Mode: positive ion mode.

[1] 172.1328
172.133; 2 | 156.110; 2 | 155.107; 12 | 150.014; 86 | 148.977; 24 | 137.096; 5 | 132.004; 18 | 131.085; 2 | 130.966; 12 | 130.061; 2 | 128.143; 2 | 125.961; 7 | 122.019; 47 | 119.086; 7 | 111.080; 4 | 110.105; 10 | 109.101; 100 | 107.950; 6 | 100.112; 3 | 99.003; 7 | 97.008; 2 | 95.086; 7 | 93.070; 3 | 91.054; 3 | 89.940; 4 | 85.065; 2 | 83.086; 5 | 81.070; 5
Low-mass fragments fit 109.101 C8H13+, 95.086 C7H11+, 83.086 C6H11+. Formula: undetermined. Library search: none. RT 364 s.

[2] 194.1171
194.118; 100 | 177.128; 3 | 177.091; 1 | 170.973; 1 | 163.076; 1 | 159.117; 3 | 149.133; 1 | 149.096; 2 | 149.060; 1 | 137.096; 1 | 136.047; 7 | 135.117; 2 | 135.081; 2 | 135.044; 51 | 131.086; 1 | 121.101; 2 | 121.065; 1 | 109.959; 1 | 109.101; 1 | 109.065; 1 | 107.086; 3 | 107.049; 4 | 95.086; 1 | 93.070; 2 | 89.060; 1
Low-mass fragments fit 107.086 C8H11+. Formula: undetermined. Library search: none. RT 365 s.

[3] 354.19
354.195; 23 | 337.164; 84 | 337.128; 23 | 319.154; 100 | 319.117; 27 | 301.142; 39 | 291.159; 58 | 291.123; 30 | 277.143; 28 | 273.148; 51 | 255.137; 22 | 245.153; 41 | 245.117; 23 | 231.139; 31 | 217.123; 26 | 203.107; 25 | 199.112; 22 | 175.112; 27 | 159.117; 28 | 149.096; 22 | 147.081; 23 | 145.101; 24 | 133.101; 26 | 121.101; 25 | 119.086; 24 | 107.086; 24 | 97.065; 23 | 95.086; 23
Low-mass fragments fit 159.117 C12H15+, 133.101 C10H13+, 121.101 C9H13+. Formula: undetermined. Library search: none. RT 366 s.

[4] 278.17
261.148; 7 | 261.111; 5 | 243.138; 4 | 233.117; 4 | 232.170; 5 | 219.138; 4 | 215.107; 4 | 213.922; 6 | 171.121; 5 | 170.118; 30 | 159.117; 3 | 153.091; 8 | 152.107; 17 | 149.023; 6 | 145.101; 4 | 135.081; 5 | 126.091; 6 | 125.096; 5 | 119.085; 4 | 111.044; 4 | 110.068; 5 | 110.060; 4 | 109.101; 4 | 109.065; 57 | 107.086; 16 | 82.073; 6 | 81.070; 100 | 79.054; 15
Low-mass fragments fit 107.086 C8H11+, 81.070 C6H9+, 79.054 C6H7+. Formula: undetermined. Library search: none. RT 366 s.

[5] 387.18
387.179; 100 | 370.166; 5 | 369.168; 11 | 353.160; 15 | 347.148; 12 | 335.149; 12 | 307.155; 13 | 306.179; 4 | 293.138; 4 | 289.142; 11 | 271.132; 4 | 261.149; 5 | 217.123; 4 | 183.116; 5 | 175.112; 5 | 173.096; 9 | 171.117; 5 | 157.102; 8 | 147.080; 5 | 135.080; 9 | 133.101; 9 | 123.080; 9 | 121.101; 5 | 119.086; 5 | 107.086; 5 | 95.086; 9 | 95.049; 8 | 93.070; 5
Low-mass fragments fit 157.102 C12H13+, 133.101 C10H13+, 95.086 C7H11+. Formula: undetermined. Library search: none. RT 367 s.

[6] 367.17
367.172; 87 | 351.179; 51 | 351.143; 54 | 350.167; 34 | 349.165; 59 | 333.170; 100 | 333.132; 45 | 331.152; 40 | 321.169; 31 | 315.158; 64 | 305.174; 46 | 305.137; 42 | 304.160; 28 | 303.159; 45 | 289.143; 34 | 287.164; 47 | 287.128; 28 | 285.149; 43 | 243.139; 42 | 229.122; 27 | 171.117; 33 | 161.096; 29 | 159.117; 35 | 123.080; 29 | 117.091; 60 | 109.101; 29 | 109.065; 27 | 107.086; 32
Likely calcium adduct ion: CaC14H33NO5S+. RT 368 s.

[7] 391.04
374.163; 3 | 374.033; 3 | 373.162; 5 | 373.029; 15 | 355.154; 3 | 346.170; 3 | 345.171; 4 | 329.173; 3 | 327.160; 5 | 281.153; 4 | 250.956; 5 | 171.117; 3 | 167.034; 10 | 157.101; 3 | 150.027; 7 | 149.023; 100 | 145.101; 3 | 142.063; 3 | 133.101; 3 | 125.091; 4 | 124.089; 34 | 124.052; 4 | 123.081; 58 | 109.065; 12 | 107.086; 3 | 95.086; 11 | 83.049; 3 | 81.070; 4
Low-mass fragments fit 95.086 C7H11+. Formula: undetermined. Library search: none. RT 372 s.

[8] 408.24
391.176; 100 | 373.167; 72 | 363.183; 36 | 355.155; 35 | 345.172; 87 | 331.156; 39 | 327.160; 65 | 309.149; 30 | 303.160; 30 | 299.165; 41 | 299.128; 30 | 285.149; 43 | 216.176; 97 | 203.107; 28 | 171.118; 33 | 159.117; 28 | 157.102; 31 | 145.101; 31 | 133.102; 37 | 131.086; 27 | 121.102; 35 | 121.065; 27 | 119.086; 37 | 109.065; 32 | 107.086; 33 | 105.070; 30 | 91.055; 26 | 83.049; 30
Low-mass fragments fit 133.102 C10H13+, 121.102 C9H13+, 119.086 C9H11+. Formula: undetermined. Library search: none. RT 375 s.

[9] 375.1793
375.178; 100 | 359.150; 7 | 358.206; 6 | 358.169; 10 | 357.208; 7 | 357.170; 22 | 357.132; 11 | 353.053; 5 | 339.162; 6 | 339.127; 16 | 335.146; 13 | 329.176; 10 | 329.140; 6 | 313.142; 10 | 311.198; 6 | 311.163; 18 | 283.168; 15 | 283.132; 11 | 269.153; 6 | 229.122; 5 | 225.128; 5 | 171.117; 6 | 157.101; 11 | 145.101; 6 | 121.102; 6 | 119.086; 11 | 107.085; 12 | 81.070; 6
Low-mass fragments fit 157.101 C12H13+, 119.086 C9H11+, 107.085 C8H11+. Formula: undetermined. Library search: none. RT 375 s.

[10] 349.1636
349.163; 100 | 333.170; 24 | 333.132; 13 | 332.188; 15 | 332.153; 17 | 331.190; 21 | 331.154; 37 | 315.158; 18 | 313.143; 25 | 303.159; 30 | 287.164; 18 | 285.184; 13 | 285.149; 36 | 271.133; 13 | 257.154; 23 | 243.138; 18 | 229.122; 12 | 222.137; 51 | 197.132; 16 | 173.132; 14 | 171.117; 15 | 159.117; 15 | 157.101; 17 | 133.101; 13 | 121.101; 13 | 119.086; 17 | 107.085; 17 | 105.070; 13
Low-mass fragments fit 157.101 C12H13+, 119.086 C9H11+, 107.085 C8H11+. Formula: undetermined. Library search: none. RT 376 s.

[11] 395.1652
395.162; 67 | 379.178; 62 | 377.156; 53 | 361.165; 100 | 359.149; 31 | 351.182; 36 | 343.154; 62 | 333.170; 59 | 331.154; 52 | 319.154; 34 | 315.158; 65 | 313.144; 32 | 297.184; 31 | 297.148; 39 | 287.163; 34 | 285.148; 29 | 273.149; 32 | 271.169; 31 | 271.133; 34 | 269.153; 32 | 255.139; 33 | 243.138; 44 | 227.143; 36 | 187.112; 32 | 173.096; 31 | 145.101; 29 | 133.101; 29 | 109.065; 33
Low-mass fragments fit 145.101 C11H13+, 133.101 C10H13+. Formula: undetermined. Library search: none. RT 376 s.

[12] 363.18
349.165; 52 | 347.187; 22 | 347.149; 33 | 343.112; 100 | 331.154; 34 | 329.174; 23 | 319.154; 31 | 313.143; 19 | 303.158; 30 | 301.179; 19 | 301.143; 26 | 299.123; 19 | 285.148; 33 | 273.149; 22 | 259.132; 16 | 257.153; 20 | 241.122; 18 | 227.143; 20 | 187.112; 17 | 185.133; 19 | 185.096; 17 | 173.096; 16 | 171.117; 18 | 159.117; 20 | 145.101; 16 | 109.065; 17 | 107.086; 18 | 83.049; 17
Low-mass fragments fit 171.117 C13H15+, 159.117 C12H15+, 107.086 C8H11+. Formula: undetermined. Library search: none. RT 377 s.

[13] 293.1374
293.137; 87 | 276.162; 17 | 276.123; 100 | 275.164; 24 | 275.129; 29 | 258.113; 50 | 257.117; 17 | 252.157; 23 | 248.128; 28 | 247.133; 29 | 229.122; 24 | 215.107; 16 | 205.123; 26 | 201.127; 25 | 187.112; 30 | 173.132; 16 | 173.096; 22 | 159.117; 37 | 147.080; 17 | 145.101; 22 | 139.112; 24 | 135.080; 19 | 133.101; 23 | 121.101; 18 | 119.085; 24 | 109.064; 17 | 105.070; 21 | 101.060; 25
Low-mass fragments fit 159.117 C12H15+, 133.101 C10H13+, 119.085 C9H11+. Formula: undetermined. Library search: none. RT 377 s.

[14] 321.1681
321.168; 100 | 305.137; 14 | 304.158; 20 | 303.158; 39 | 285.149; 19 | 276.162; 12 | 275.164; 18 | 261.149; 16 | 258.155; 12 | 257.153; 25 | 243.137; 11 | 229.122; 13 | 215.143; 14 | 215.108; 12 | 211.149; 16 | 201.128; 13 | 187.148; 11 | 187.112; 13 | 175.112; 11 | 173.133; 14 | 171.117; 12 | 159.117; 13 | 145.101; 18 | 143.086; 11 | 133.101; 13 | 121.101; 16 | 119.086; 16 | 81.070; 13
Low-mass fragments fit 145.101 C11H13+, 121.101 C9H13+, 119.086 C9H11+. Formula: undetermined. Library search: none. RT 378 s.

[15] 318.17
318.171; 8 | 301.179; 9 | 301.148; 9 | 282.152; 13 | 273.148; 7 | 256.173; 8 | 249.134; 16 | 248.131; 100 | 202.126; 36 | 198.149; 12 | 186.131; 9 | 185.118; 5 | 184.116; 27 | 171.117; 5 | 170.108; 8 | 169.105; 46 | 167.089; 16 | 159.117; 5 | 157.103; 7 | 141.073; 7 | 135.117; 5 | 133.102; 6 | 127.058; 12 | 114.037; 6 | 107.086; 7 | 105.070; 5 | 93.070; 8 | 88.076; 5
Low-mass fragments fit 133.102 C10H13+, 107.086 C8H11+, 93.070 C7H9+. Formula: undetermined. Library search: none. RT 379 s.

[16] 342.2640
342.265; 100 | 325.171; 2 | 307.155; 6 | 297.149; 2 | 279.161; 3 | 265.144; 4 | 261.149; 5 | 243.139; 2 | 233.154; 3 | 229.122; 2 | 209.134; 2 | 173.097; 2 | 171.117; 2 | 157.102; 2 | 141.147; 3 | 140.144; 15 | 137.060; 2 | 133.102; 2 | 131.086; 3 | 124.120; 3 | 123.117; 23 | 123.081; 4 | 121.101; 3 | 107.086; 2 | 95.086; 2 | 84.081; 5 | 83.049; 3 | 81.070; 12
Low-mass fragments fit 140.144 C9H18N+, 123.117 C9H15+, 81.070 C6H9+. Formula: undetermined. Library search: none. RT 379 s.

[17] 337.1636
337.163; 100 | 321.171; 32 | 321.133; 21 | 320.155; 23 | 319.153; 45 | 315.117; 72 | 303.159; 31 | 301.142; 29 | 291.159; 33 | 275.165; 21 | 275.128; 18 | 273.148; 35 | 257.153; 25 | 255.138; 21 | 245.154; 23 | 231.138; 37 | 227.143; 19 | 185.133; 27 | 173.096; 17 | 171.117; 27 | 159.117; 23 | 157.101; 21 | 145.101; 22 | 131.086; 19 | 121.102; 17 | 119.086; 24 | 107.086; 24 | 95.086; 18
Low-mass fragments fit 171.117 C13H15+, 119.086 C9H11+, 107.086 C8H11+. Formula: undetermined. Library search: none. RT 380 s.

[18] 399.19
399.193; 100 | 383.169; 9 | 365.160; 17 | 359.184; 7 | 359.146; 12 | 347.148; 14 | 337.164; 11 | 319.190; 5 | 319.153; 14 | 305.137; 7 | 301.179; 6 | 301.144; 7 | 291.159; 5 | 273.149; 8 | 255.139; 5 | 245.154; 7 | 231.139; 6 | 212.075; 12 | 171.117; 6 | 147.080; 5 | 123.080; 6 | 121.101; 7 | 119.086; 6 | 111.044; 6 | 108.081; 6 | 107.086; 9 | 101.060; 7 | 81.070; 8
Low-mass fragments fit 121.101 C9H13+, 107.086 C8H11+, 81.070 C6H9+. Formula: undetermined. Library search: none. RT 382 s.

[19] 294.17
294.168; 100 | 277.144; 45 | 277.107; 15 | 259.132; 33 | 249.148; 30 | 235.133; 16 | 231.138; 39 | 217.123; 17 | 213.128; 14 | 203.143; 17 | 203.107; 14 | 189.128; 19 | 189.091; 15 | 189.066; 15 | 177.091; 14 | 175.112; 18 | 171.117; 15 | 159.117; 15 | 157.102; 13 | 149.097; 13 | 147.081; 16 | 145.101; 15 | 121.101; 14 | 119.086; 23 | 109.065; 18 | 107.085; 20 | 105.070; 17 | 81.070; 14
Low-mass fragments fit 119.086 C9H11+, 107.085 C8H11+, 105.070 C8H9+. Formula: undetermined. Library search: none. RT 383 s.

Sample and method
Source given for the study: environmental samples
MS platform: Q Exactive
Study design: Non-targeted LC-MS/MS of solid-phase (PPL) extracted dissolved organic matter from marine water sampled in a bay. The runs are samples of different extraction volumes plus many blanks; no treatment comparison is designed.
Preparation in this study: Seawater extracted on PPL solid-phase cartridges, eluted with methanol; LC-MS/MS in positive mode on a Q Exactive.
Extract: PPL solid-phase extraction
Method: positive mode
Material: seawater dissolved organic matter
Dataset: Marine DOM Hawaii K-Bay Survey
